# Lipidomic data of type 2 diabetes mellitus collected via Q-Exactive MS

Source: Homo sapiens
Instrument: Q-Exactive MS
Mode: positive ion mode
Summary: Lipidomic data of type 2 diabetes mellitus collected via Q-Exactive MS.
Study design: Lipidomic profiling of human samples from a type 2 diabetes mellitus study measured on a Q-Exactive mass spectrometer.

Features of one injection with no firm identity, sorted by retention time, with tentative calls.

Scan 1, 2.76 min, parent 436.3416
s, above 30% of base peak: [149.023 [C8H5O3+]]
m, 10-30%: [57.071 [C4H9+], 71.086 [C5H11+], 92.021, 167.033 [C8H7O4+], 229.003, 376.259]
w, below 10%: [59.050, 59.061, 82.990, 89.060, 112.998, 117.010, 150.027, 165.030, 183.040, 261.794, 279.158, 368.966]
Identity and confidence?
Likely formula C26H42O4 ([M+NH4]+, ion C26H46NO4+). This scan alone may not settle the call. Confidence 0.81.

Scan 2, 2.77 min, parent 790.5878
s, above 30% of base peak: [59.050 [C3H7O+]]
m, 10-30%: [57.071 [C4H9+], 89.060 [C4H9O2+], 103.076 [C5H11O2+], 115.112 [C7H15O+], 159.138 [C9H19O2+], 173.153 [C10H21O2+], 790.587 [precursor]]
w, below 10%: [69.071, 73.029, 85.065, 87.044, 87.081 [C5H11O+], 101.060 [C5H9O2+], 101.096 [C6H13O+], 115.076, 117.091 [C6H13O2+], 131.106, 133.086 [C6H13O3+], 145.122, 147.101 [C7H15O3+], 161.117, 191.128, 205.143, 217.180 [C12H25O3+], 219.159, 231.195, 773.558]
Identity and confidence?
Likely formula C39H80O14 ([M+NH4]+, ion C39H84NO14+). Confidence 0.82.

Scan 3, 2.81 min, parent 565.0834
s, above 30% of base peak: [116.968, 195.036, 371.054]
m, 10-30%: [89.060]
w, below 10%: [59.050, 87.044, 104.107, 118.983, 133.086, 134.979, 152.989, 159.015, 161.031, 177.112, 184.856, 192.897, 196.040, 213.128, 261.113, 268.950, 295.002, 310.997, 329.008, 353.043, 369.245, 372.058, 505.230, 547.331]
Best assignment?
Small ions: 133.086 C6H13O3+, 89.060 C4H9O2+. Commonly read as 89.060 (polyethylene glycol unit), though other structures fit.

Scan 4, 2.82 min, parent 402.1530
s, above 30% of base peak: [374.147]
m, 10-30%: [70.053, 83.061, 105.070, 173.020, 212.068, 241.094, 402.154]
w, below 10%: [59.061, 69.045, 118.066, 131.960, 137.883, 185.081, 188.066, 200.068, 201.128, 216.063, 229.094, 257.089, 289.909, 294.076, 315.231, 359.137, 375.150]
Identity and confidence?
Small ions: 105.070 C8H9+, 83.061 C4H7N2+. Tentative formulas, best first: C15H22ClN9NaO+ (score 0.39, explains 90%).

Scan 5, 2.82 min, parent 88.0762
s, above 30% of base peak: [70.066 [C4H8N+ (H2O lost)], 88.076 [precursor]]
m, 10-30%: [72.045 [C3H6NO+ (CH4 lost)]]
w, below 10%: [72.081, 72.999]
Identity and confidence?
Likely formula C4H9NO ([M+H]+, ion C4H10NO+). Confidence 0.83.

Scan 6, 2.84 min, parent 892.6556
s, above 30% of base peak: [89.060 [C4H9O2+], 103.076 [C5H11O2+], 115.112 [C7H15O+], 173.153 [C10H21O2+], 892.655 [precursor]]
m, 10-30%: [73.029 [C3H5O2+], 87.044 [C4H7O2+], 87.081 [C5H11O+], 92.023, 101.060 [C5H9O2+], 101.097 [C6H13O+], 117.091 [C6H13O2+], 133.086 [C6H13O3+], 145.122 [C8H17O2+], 147.101 [C7H15O3+], 159.138 [C9H19O2+], 191.128 [C9H19O4+], 217.179]
w, below 10%: [69.071, 73.065 [C4H9O+], 85.065, 131.107, 161.118 [C8H17O3+], 177.112 [C8H17O4+], 189.148, 203.164, 205.143 [C10H21O4+], 231.196 [C13H27O3+]]
What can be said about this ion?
Best ion formula, uncertain: C44H94NO16+. The call may need more than this one scan. Confidence 0.50.

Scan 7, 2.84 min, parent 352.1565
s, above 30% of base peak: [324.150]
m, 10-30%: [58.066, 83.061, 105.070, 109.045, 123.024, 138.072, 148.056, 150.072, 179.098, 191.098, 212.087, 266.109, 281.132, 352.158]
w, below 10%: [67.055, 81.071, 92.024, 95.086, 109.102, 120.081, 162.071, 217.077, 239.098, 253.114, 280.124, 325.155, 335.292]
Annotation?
Small ions: 105.070 C8H9+, 83.061 C4H7N2+, 81.071 C6H9+.

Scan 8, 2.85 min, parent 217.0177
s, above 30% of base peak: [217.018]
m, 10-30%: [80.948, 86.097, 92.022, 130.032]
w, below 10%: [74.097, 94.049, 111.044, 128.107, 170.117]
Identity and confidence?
Unassigned.

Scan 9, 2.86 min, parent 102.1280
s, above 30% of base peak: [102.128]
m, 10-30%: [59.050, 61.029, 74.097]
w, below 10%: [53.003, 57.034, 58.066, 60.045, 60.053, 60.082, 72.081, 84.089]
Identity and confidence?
Best ion formula, uncertain: C6H16N+.

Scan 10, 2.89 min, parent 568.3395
s, above 30% of base peak: [184.073 [C5H15NO4P+]]
m, 10-30%: [86.097 [C5H12N+], 125.000 [C2H6O4P+]]
w, below 10%: [60.082, 71.074, 104.107, 185.077, 568.339 [precursor]]
What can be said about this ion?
Probably LPC 22:6, C30H50NO7P, as [M+H]+. Confidence 0.84.

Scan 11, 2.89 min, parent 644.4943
s, above 30% of base peak: [59.050 [C3H7O+]]
m, 10-30%: [57.071 [C4H9+], 89.060 [C4H9O2+], 115.112 [C7H15O+], 173.153 [C10H21O2+], 644.494 [precursor]]
w, below 10%: [73.029, 87.044, 92.021, 101.060, 101.096, 103.076 [C5H11O2+], 117.091 [C6H13O2+], 133.086 [C6H13O3+], 145.122, 147.101, 159.138, 161.117, 191.128, 205.143, 231.195, 627.467]
Best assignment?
Likely formula C32H66O11 ([M+NH4]+, ion C32H70NO11+). Confidence 0.90.

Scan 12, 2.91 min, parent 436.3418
s, above 30% of base peak: [149.023 [C8H5O3+]]
m, 10-30%: [57.071 [C4H9+], 71.086 [C5H11+], 117.010, 140.026, 167.034 [C8H7O4+], 229.003, 376.260]
w, below 10%: [51.057, 59.061, 69.070, 71.049, 81.070 [C6H9+], 82.990, 83.050 [C5H7O+], 89.060, 128.841, 165.031, 183.042, 223.086]
Annotation?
Likely formula C26H42O4 ([M+NH4]+, ion C26H46NO4+). Confidence 0.90.

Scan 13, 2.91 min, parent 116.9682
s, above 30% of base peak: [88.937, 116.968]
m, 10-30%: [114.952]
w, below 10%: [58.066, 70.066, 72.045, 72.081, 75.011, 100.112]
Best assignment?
Likely inorganic or metal-containing ion. Confidence 0.80.

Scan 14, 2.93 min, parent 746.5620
s, above 30% of base peak: [59.050 [C3H7O+]]
m, 10-30%: [57.071 [C4H9+], 89.060 [C4H9O2+], 103.076 [C5H11O2+], 115.112 [C7H15O+], 173.154 [C10H21O2+], 746.563 [precursor]]
w, below 10%: [57.034, 60.053, 73.029 [C3H5O2+], 85.065, 87.045 [C4H7O2+], 87.081, 92.022, 101.060 [C5H9O2+], 101.097, 117.091 [C6H13O2+], 129.091, 131.106, 133.086 [C6H13O3+], 145.122, 147.102 [C7H15O3+], 159.138, 161.117, 177.112, 191.128, 205.143, 231.195 [C13H27O3+]]
Identity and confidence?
Likely formula C37H76O13 ([M+NH4]+, ion C37H80NO13+). Likely class: Organooxygen compounds. Confidence 0.74.

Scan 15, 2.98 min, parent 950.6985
s, above 30% of base peak: [89.060 [C4H9O2+], 103.076 [C5H11O2+], 115.112 [C7H15O+], 133.086 [C6H13O3+], 173.154 [C10H21O2+], 950.700 [precursor]]
m, 10-30%: [73.029 [C3H5O2+], 87.044 [C4H7O2+], 87.081 [C5H11O+], 101.060 [C5H9O2+], 101.096 [C6H13O+], 117.091 [C6H13O2+], 145.122 [C8H17O2+], 147.101 [C7H15O3+], 159.138 [C9H19O2+], 161.117 [C8H17O3+], 191.127 [C9H19O4+]]
w, below 10%: [69.071, 73.065, 85.065, 99.081, 104.107, 129.092 [C7H13O2+], 131.107 [C7H15O2+], 205.143 [C10H21O4+], 217.181 [C12H25O3+], 231.195, 249.169]
What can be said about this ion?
Likely formula C47H96O17 ([M+NH4]+, ion C47H100NO17+). Confidence 0.76.

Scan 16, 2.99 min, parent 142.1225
s, above 30% of base peak: [58.066 [C3H8N+ (C5H8O lost)], 84.081 [C5H10N+ (C3H6O lost)], 142.122 [precursor]]
w, below 10%: [55.055, 57.071, 60.045 [C2H6NO+ (C6H10 lost)], 70.066, 71.061, 72.045, 83.050, 83.086 [C6H11+ (C2H5NO lost)], 85.065, 94.966, 100.112]
Which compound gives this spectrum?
Likely formula C8H15NO ([M+H]+, ion C8H16NO+). Confidence 0.72.

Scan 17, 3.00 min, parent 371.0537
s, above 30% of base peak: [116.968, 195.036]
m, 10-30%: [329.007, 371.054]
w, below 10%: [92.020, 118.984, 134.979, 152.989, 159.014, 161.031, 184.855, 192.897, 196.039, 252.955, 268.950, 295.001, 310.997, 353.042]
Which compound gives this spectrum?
Likely metal adduct ion. Confidence 0.78.

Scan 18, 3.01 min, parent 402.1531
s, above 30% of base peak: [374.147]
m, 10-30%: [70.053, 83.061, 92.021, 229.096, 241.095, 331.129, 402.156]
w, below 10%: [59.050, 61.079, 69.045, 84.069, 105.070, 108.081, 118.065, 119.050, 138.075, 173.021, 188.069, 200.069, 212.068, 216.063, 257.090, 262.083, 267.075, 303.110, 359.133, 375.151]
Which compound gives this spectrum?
Small ions: 105.070 C8H9+, 83.061 C4H7N2+, 69.045 C3H5N2+. Tentative formulas, best first: C15H22ClN9NaO+ (score 0.35, explains 86%).

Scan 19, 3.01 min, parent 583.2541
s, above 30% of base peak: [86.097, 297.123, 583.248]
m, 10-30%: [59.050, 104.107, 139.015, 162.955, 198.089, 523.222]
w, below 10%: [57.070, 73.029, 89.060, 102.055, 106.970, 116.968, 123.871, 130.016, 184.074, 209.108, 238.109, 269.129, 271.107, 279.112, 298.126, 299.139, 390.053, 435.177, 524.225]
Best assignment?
Small ions: 104.107 C5H14NO+, 102.055 C4H8NO2+, 89.060 C4H9O2+, 86.097 C5H12N+, 59.050 C3H7O+.
